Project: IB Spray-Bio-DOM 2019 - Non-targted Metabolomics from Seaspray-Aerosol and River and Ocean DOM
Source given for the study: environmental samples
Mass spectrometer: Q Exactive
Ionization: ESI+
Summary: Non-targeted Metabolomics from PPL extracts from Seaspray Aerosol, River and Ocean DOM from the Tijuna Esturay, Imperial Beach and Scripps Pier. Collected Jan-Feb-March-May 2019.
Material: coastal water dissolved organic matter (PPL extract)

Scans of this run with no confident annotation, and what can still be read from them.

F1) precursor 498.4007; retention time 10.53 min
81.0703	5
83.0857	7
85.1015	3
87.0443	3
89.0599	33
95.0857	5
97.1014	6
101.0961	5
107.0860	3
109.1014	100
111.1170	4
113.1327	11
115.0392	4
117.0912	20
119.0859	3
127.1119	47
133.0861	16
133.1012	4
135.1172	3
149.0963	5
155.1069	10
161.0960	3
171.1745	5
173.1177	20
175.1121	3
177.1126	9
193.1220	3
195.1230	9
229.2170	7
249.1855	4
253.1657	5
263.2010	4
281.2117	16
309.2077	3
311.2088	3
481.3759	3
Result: Likely formula C25H52O8 ([M+NH4]+, ion C25H56NO8+). Likely class: Organooxygen compounds. A better scan would help confirm this. (p = 0.92).
Assigned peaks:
  253.1657 C11H25O6+
  249.1855 C16H25O2+
  229.2170 C14H29O2+
  195.1230 C8H19O5+
  177.1126 C8H17O4+
  173.1177 C9H17O3+
  171.1745 C11H23O+
  155.1069 C9H15O2+
  149.0963 C10H13O+
  133.1012 C10H13+
  133.0861 C6H13O3+
  127.1119 C8H15O+
  117.0912 C6H13O2+
  113.1327 C8H17+
  109.1014 C8H13+
  101.0961 C6H13O+
  97.1014 C7H13+
  95.0857 C7H11+
  89.0599 C4H9O2+
  83.0857 C6H11+
  81.0703 C6H9+

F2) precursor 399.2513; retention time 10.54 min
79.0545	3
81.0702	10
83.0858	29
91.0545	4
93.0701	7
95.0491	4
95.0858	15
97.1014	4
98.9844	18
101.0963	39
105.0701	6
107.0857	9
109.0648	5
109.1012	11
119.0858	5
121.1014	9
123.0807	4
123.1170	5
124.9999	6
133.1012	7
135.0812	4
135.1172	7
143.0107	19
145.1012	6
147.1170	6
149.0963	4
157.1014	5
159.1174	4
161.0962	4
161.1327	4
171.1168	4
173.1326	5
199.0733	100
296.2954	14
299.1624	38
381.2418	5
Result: Likely Tri(butoxyethyl)phosphate, CCCCOCCOP(=O)(OCCOCCCC)OCCOCCCC (C18H39O7P, [M+H]+). Likely class: Organic phosphoric acids and derivatives. (p = 0.87).
Structure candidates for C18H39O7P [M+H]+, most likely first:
  Tri(butoxyethyl)phosphate, CCCCOCCOP(=O)(OCCOCCCC)OCCOCCCC (87%)
  none of these (13%)
Assigned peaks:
  381.2418 C18H38O6P+ (H2O lost)
  299.1624 C12H28O6P+ (*OP(=O)(OCCOCCCC)OCCOCCCC)
  199.0733 C6H16O5P+
  173.1326 C13H17+
  171.1168 C13H15+
  161.1327 C12H17+
  161.0962 C11H13O+
  159.1174 C12H15+
  157.1014 C12H13+
  149.0963 C10H13O+
  147.1170 C11H15+
  145.1012 C11H13+
  143.0107 C2H8O5P+
  135.1172 C10H15+
  135.0812 C9H11O+
  133.1012 C10H13+
  124.9999 C2H6O4P+
  123.1170 C9H15+
  123.0807 C8H11O+
  121.1014 C9H13+
  119.0858 C9H11+
  109.1012 C8H13+
  109.0648 C7H9O+
  107.0857 C8H11+
  105.0701 C8H9+
  101.0963 C6H13O+ (*CCOCCCC)
  98.9844 H4O4P+
  97.1014 C7H13+
  95.0858 C7H11+
  95.0491 C6H7O+
  93.0701 C7H9+
  83.0858 C6H11+
  81.0702 C6H9+

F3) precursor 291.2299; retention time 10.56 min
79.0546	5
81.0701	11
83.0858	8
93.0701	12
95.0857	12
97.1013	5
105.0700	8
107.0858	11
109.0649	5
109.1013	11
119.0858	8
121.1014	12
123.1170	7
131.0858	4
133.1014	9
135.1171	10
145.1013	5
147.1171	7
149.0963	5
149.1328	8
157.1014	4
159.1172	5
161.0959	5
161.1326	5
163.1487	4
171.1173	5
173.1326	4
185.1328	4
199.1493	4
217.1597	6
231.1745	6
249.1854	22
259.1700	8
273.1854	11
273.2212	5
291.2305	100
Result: Best ion formula, uncertain: C17H32NaO2+. (p = 0.88).
Assigned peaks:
  291.2305 precursor
  163.1487 C12H19+ (C5H13NaO2 lost)
  149.1328 C11H17+ (C6H15NaO2 lost)
  147.1171 C11H15+ (C6H17NaO2 lost)
  135.1171 C10H15+ (C7H17NaO2 lost)
  133.1014 C10H13+ (C7H19NaO2 lost)
  123.1170 C9H15+ (C8H17NaO2 lost)
  121.1014 C9H13+ (C8H19NaO2 lost)
  119.0858 C9H11+ (C8H21NaO2 lost)
  109.1013 C8H13+ (C9H19NaO2 lost)
  109.0649 C7H9O+ (C10H23NaO lost)
  107.0858 C8H11+ (C9H21NaO2 lost)
  105.0700 C8H9+ (C9H23NaO2 lost)
  97.1013 C7H13+ (C10H19NaO2 lost)
  95.0857 C7H11+ (C10H21NaO2 lost)
  93.0701 C7H9+ (C10H23NaO2 lost)
  83.0858 C6H11+
  81.0701 C6H9+
  79.0546 C6H7+

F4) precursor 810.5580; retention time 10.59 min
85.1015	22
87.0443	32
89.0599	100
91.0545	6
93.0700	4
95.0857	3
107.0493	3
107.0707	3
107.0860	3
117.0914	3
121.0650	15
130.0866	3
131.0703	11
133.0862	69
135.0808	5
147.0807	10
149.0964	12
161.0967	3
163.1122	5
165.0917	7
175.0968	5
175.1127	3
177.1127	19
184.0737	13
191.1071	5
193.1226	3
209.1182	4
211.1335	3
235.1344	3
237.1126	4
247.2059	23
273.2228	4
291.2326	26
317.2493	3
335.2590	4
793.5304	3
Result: Tentatively CCCCCCCCCc1ccc(OCCOCCOCCOCCOCCOCCOCCOCCOCCOCCOCCOCCOCCO)cc1 or a related isomer (C41H76O14, [M+NH4]+). (p = 0.52).
Structure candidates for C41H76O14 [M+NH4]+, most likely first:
  CCCCCCCCCc1ccc(OCCOCCOCCOCCOCCOCCOCCOCCOCCOCCOCCOCCOCCO)cc1 (23%)
  CCCCCCC(C)(C)c1ccc(OCCOCCOCCOCCOCCOCCOCCOCCOCCOCCOCCOCCOCCO)cc1 (5%)
  CCC(C)CCC(CC)c1ccc(OCCOCCOCCOCCOCCOCCOCCOCCOCCOCCOCCOCCOCCO)cc1 (5%)
  CCCCCC(C)(CC)c1ccc(OCCOCCOCCOCCOCCOCCOCCOCCOCCOCCOCCOCCOCCO)cc1 (3%)
  none of these (64%)
Assigned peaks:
  291.2326 C19H31O2+
  247.2059 C17H27O+
  209.1182 C12H17O3+
  191.1071 C12H15O2+
  184.0737 C9H12O4+•
  177.1127 C8H17O4+
  175.0968 C8H15O4+
  165.0917 C10H13O2+
  163.1122 C11H15O+
  149.0964 C10H13O+
  147.0807 C10H11O+
  135.0808 C9H11O+
  133.0862 C6H13O3+
  131.0703 C6H11O3+
  121.0650 C8H9O+
  93.0700 C7H9+
  91.0545 C7H7+
  89.0599 C4H9O2+
  87.0443 C4H7O2+
  85.1015 C6H13+

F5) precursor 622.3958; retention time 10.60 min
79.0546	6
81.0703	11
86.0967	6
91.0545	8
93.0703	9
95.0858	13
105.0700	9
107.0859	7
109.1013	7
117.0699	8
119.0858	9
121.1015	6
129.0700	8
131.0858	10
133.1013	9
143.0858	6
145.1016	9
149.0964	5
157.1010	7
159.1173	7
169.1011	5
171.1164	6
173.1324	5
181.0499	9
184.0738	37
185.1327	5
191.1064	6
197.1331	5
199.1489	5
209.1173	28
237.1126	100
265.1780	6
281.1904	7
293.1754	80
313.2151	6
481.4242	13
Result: Formula candidates: C34H56NO9+ (95% of fragment height). If C34H56NO9+: fragments: 293.1754 C17H25O4+, 281.1904 C20H25O+, 237.1126 C13H17O4+, 209.1173 C12H17O3+, 199.1489 C15H19+, 197.1331 C15H17+, 191.1064 C12H15O2+, 185.1327 C14H17+, 181.0499 C9H9O4+, 173.1324 C13H17+, 171.1164 C13H15+, 169.1011 C13H13+, 159.1173 C12H15+, 157.1010 C12H13+, 149.0964 C10H13O+, 145.1016 C11H13+, 143.0858 C11H11+, 133.1013 C10H13+, 131.0858 C10H11+, 129.0700 C10H9+, 121.1015 C9H13+, 119.0858 C9H11+, 117.0699 C9H9+, 109.1013 C8H13+, 107.0859 C8H11+, 105.0700 C8H9+, 95.0858 C7H11+, 93.0703 C7H9+, 91.0545 C7H7+, 81.0703 C6H9+, 79.0546 C6H7+.

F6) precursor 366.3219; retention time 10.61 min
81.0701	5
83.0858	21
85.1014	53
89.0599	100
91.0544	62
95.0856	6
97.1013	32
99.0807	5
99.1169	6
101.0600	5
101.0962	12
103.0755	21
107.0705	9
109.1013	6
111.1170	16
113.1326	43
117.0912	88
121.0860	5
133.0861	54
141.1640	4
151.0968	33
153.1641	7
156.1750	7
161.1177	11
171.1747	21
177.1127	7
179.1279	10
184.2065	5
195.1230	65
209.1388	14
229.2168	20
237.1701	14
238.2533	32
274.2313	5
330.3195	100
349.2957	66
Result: The ion is C19H44NO5+. Likely class: Organooxygen compounds. (p = 0.97).
Assigned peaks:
  349.2957 C19H41O5+ (NH3 lost)
  238.2533 C16H32N+ (C3H12O5 lost)
  237.1701 C11H25O5+ (C8H19N lost)
  209.1388 C9H21O5+ (C10H23N lost)
  195.1230 C8H19O5+ (C11H25N lost)
  184.2065 C12H26N+ (C7H18O5 lost)
  179.1279 C8H19O4+ (C11H25NO lost)
  171.1747 C11H23O+ (C8H21NO4 lost)
  161.1177 C8H17O3+
  156.1750 C10H22N+
  153.1641 C11H21+
  151.0968 C6H15O4+
  141.1640 C10H21+
  121.0860 C5H13O3+
  117.0912 C6H13O2+
  113.1326 C8H17+
  111.1170 C8H15+
  109.1013 C8H13+
  107.0705 C4H11O3+
  103.0755 C5H11O2+
  101.0962 C6H13O+
  101.0600 C5H9O2+
  99.1169 C7H15+
  99.0807 C6H11O+
  97.1013 C7H13+
  95.0856 C7H11+
  91.0544 C7H7+
  85.1014 C6H13+
  83.0858 C6H11+
  81.0701 C6H9+

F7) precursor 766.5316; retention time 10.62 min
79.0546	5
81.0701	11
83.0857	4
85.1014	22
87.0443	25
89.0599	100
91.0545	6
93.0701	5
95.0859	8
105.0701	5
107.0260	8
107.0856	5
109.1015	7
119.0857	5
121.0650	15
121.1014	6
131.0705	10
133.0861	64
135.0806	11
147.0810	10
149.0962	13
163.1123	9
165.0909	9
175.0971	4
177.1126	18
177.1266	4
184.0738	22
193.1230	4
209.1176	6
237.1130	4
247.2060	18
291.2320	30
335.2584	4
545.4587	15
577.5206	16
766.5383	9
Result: Tentatively CCCCCCCCCc1ccc(OCCOCCOCCOCCOCCOCCOCCOCCOCCOCCOCCOCCO)cc1 or a related isomer (C39H72O13, [M+NH4]+). (p = 0.52).
Structure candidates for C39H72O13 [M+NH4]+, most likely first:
  CCCCCCCCCc1ccc(OCCOCCOCCOCCOCCOCCOCCOCCOCCOCCOCCOCCO)cc1 (33%)
  CCCCCCC(C)(C)c1ccc(OCCOCCOCCOCCOCCOCCOCCOCCOCCOCCOCCOCCO)cc1 (4%)
  none of these (63%)
Assigned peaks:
  766.5383 precursor
  577.5206 C37H69O4+ (C2H7NO9 lost)
  335.2584 C21H35O3+
  291.2320 C19H31O2+
  247.2060 C17H27O+
  237.1130 C13H17O4+
  209.1176 C12H17O3+
  184.0738 C9H12O4+•
  177.1126 C8H17O4+
  175.0971 C8H15O4+
  165.0909 C10H13O2+
  163.1123 C11H15O+
  149.0962 C10H13O+
  147.0810 C10H11O+
  135.0806 C9H11O+
  133.0861 C6H13O3+
  131.0705 C6H11O3+
  121.1014 C9H13+
  121.0650 C8H9O+
  119.0857 C9H11+
  109.1015 C8H13+
  107.0856 C8H11+
  105.0701 C8H9+
  95.0859 C7H11+
  93.0701 C7H9+
  91.0545 C7H7+
  89.0599 C4H9O2+
  87.0443 C4H7O2+
  85.1014 C6H13+
  83.0857 C6H11+
  81.0701 C6H9+
  79.0546 C6H7+

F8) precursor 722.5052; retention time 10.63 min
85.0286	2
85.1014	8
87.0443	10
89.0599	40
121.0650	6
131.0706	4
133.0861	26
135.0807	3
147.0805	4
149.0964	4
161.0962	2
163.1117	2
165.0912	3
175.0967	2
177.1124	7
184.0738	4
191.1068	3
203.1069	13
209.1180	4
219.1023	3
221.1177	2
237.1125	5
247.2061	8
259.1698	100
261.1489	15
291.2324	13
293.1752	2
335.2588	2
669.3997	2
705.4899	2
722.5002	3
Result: Tentatively CCCCCCCCCc1ccc(OCCOCCOCCOCCOCCOCCOCCOCCOCCOCCOCCO)cc1 or a related isomer (C37H68O12, [M+NH4]+). Likely class: Phenol ethers. A better scan would help confirm this. (p = 0.52).
Structure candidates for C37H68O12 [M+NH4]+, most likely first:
  CCCCCCCCCc1ccc(OCCOCCOCCOCCOCCOCCOCCOCCOCCOCCOCCO)cc1 (30%)
  CCCCCCC(C)(C)c1ccc(OCCOCCOCCOCCOCCOCCOCCOCCOCCOCCOCCO)cc1 (9%)
  CCC(C)CCC(CC)c1ccc(OCCOCCOCCOCCOCCOCCOCCOCCOCCOCCOCCO)cc1 (5%)
  none of these (56%)
Assigned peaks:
  722.5002 precursor
  291.2324 C19H31O2+
  261.1489 C16H21O3+
  259.1698 C17H23O2+
  247.2061 C17H27O+
  237.1125 C13H17O4+
  203.1069 C13H15O2+
  177.1124 C8H17O4+
  147.0805 C10H11O+
  133.0861 C6H13O3+
  121.0650 C8H9O+
  89.0599 C4H9O2+
  87.0443 C4H7O2+
  85.1014 C6H13+

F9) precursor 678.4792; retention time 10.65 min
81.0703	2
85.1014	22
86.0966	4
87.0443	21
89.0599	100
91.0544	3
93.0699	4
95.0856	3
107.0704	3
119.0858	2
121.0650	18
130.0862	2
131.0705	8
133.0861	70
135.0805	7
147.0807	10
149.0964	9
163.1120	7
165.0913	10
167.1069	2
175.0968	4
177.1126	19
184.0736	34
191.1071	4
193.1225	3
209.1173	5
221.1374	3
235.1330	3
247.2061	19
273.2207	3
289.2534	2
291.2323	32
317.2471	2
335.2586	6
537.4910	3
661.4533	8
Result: By mass alone: 165.0913 C10H13O2+, 163.1120 C11H15O+, 149.0964 C10H13O+, 135.0805 C9H11O+, 133.0861 C6H13O3+, 131.0705 C6H11O3+, 121.0650 C8H9O+, 89.0599 C4H9O2+, 87.0443 C4H7O2+, 85.1014 C6H13+. Commonly read as 133.0861 (polyethylene glycol unit), 89.0599 (polyethylene glycol unit), though other structures fit.

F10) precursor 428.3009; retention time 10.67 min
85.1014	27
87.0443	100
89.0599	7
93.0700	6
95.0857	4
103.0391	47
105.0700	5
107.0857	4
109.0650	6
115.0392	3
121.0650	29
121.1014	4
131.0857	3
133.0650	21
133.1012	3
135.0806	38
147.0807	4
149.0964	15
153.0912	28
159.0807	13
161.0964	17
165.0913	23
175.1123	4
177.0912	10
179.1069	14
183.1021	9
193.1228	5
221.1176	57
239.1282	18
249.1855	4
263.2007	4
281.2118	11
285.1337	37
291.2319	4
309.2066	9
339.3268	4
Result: Likely formula C23H38O6 ([M+NH4]+, ion C23H42NO6+). (p = 0.79).
Assigned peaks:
  309.2066 C18H29O4+ (C5H13NO2 lost)
  285.1337 C14H21O6+ (C9H21N lost)
  281.2118 C17H29O3+ (C6H13NO3 lost)
  239.1282 C13H19O4+ (C10H23NO2 lost)
  221.1176 C13H17O3+
  193.1228 C12H17O2+
  183.1021 C10H15O3+
  179.1069 C11H15O2+
  177.0912 C11H13O2+
  175.1123 C12H15O+
  165.0913 C10H13O2+
  161.0964 C11H13O+
  159.0807 C11H11O+
  153.0912 C9H13O2+
  149.0964 C10H13O+
  135.0806 C9H11O+
  133.0650 C9H9O+
  121.1014 C9H13+
  121.0650 C8H9O+
  109.0650 C7H9O+
  105.0700 C8H9+
  103.0391 C4H7O3+
  93.0700 C7H9+
  87.0443 C4H7O2+
  85.1014 C6H13+

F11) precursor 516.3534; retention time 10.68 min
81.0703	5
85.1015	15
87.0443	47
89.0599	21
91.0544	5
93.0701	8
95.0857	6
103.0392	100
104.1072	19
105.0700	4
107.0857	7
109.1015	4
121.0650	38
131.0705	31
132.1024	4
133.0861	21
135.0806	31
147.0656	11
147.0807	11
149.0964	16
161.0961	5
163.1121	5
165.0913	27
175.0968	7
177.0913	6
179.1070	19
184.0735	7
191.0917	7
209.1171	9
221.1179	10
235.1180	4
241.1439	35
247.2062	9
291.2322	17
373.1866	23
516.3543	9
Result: Tentatively CCCCCCCCCc1ccc(OCCOCCOCCOCCOCCOCC(=O)O)cc1 or a related isomer (C27H46O8, [M+NH4]+). (p = 0.52).
Structure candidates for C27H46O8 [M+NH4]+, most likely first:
  CCCCCCCCCc1ccc(OCCOCCOCCOCCOCCOCC(=O)O)cc1 (42%)
  CCC(C)CCC(CC)c1ccc(OCCOCCOCCOCCOCCOCC(=O)O)cc1 (8%)
  none of these (50%)
Assigned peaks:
  516.3543 precursor
  373.1866 C18H29O8+ (C9H21N lost)
  291.2322 C19H31O2+
  247.2062 C17H27O+
  241.1439 C13H21O4+
  235.1180 C10H19O6+
  221.1179 C13H17O3+
  209.1171 C12H17O3+
  191.0917 C8H15O5+
  179.1070 C11H15O2+
  177.0913 C11H13O2+
  175.0968 C8H15O4+
  165.0913 C10H13O2+
  163.1121 C11H15O+
  161.0961 C11H13O+
  149.0964 C10H13O+
  147.0807 C10H11O+
  147.0656 C6H11O4+
  135.0806 C9H11O+
  131.0705 C6H11O3+
  121.0650 C8H9O+
  109.1015 C8H13+
  107.0857 C8H11+
  105.0700 C8H9+
  103.0392 C4H7O3+
  95.0857 C7H11+
  93.0701 C7H9+
  91.0544 C7H7+
  87.0443 C4H7O2+
  85.1015 C6H13+
  81.0703 C6H9+

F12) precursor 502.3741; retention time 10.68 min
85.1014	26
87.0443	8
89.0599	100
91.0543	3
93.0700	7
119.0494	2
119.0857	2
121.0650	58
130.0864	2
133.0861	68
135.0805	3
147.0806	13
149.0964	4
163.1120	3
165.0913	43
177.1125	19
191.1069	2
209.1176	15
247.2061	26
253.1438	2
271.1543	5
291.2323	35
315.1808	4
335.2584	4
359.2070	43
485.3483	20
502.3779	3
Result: Tentatively CCCCCCCCCc1ccc(OCCOCCOCCOCCOCCOCCO)cc1 or a related isomer (C27H48O7, [M+NH4]+). Likely class: Benzene and substituted derivatives. (p = 0.51).
Structure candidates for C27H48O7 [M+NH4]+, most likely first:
  CCCCCCC(C)(C)c1ccc(OCCOCCOCCOCCOCCOCCO)cc1 (21%)
  CCCCCCCCCc1ccc(OCCOCCOCCOCCOCCOCCO)cc1 (14%)
  none of these (65%)
Assigned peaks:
  502.3779 precursor
  485.3483 C27H49O7+ (NH3 lost)
  359.2070 C18H31O7+ (C9H21N lost)
  271.1543 C14H23O5+
  247.2061 C17H27O+
  209.1176 C12H17O3+
  165.0913 C10H13O2+
  149.0964 C10H13O+
  147.0806 C10H11O+
  121.0650 C8H9O+
  93.0700 C7H9+
  87.0443 C4H7O2+
  85.1014 C6H13+

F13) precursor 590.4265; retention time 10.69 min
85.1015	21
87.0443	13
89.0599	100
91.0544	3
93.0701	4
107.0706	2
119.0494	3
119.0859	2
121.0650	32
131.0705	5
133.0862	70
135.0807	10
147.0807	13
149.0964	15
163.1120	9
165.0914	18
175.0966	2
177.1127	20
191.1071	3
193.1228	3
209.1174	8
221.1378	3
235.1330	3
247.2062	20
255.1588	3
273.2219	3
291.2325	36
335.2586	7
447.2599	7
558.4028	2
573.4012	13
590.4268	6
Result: Tentatively CCCCCCCCCc1ccc(OCCOCCOCCOCCOCCOCCOCCOCCO)cc1 or a related isomer (C31H56O9, [M+NH4]+). Likely class: Phenol ethers. (p = 0.52).
Structure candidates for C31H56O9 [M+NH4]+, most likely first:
  CCCCCCCCCc1ccc(OCCOCCOCCOCCOCCOCCOCCOCCO)cc1 (30%)
  CCCCCCC(C)(C)c1ccc(OCCOCCOCCOCCOCCOCCOCCOCCO)cc1 (20%)
  none of these (50%)
Assigned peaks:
  590.4268 precursor
  573.4012 C31H57O9+ (NH3 lost)
  447.2599 C22H39O9+ (C9H21N lost)
  291.2325 C19H31O2+
  247.2062 C17H27O+
  209.1174 C12H17O3+
  165.0914 C10H13O2+
  163.1120 C11H15O+
  149.0964 C10H13O+
  147.0807 C10H11O+
  135.0807 C9H11O+
  131.0705 C6H11O3+
  121.0650 C8H9O+
  87.0443 C4H7O2+
  85.1015 C6H13+

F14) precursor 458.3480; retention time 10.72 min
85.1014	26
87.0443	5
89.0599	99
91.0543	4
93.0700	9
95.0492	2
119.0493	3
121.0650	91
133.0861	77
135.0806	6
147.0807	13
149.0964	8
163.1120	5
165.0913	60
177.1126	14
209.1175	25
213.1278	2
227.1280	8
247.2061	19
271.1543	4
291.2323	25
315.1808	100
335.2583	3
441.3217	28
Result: Tentatively CCCCCCCCCc1ccc(OCCOCCOCCOCCOCCO)cc1 or a related isomer (C25H44O6, [M+NH4]+). Likely class: Benzene and substituted derivatives. (p = 0.51).
Structure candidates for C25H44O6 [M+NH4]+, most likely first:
  CCCCCCC(C)(C)c1ccc(OCCOCCOCCOCCOCCO)cc1 (28%)
  CCCCCCCCCc1ccc(OCCOCCOCCOCCOCCO)cc1 (14%)
  none of these (58%)
Assigned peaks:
  441.3217 C25H45O6+ (NH3 lost)
  315.1808 C16H27O6+ (C9H21N lost)
  271.1543 C14H23O5+ (C11H25NO lost)
  247.2061 C17H27O+
  227.1280 C12H19O4+
  209.1175 C12H17O3+
  165.0913 C10H13O2+
  163.1120 C11H15O+
  149.0964 C10H13O+
  147.0807 C10H11O+
  135.0806 C9H11O+
  121.0650 C8H9O+
  93.0700 C7H9+
  91.0543 C7H7+
  87.0443 C4H7O2+
  85.1014 C6H13+

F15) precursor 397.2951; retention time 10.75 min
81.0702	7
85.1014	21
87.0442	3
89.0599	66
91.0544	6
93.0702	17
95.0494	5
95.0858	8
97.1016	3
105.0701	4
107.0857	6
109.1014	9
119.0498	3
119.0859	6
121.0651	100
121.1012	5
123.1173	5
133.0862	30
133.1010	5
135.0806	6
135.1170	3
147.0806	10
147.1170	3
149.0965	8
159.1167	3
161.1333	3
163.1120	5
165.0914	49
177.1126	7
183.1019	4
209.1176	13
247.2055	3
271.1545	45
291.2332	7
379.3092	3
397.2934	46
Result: Tentatively nonoxynol 4, CCCCCCCCCc1ccc(OCCOCCOCCOCCO)cc1 or a related isomer (C23H40O5, [M+H]+). (p = 0.51).
Structure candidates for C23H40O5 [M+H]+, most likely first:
  CCCCCCC(C)(C)c1ccc(OCCOCCOCCOCCO)cc1 (25%)
  nonoxynol 4, CCCCCCCCCc1ccc(OCCOCCOCCOCCO)cc1 (19%)
  none of these (56%)
Assigned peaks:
  397.2934 precursor
  291.2332 C19H31O2+ (C4H10O3 lost)
  271.1545 C14H23O5+ (C9H18 lost)
  209.1176 C12H17O3+ (C11H24O2 lost)
  183.1019 C10H15O3+
  165.0914 C10H13O2+
  163.1120 C11H15O+
  149.0965 C10H13O+
  147.0806 C10H11O+
  135.0806 C9H11O+
  133.1010 C10H13+
  123.1173 C9H15+
  121.1012 C9H13+
  121.0651 C8H9O+
  119.0859 C9H11+
  109.1014 C8H13+
  107.0857 C8H11+
  95.0858 C7H11+
  95.0494 C6H7O+
  93.0702 C7H9+
  91.0544 C7H7+
  85.1014 C6H13+
  81.0702 C6H9+

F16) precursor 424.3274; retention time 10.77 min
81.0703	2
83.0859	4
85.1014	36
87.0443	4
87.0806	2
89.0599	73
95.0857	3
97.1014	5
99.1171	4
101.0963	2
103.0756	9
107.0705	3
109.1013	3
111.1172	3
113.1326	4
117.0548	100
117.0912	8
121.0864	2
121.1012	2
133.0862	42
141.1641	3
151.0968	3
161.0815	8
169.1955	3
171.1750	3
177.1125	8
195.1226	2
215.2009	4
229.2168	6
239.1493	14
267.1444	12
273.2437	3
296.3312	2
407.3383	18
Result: [M+NH4]+ of C21H42O7; probably CCCCCCCCCCOCCOCCOCCOCCOCC(=O)OC or a near isomer. Likely class: Carboxylic acids and derivatives. (p = 0.71).
Structure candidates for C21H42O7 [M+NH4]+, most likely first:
  CCCCCCCCCCOCCOCCOCCOCCOCC(=O)OC (71%)
  none of these (29%)
Assigned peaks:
  267.1444 C11H23O7+ (C10H23N lost)
  239.1493 C10H23O6+ (C11H23NO lost)
  229.2168 C14H29O2+ (C7H17NO5 lost)
  177.1125 C8H17O4+
  161.0815 C7H13O4+
  133.0862 C6H13O3+
  117.0912 C6H13O2+
  117.0548 C5H9O3+
  113.1326 C8H17+
  103.0756 C5H11O2+
  99.1171 C7H15+
  97.1014 C7H13+
  89.0599 C4H9O2+
  85.1014 C6H13+
  83.0859 C6H11+
